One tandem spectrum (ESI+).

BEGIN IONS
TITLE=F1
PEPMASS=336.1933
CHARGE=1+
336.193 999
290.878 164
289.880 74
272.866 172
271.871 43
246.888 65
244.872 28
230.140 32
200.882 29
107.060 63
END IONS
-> No annotation. Eluted at 10.3 min.

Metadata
Instrument: Q Exactive
Sample: drug class: beta-lactam; extract: methanol-water (1:1); method: C18 reverse phase, positive ESI, Q Exactive; material: drug tablet or capsule; treatment: Amoxicillin
Study: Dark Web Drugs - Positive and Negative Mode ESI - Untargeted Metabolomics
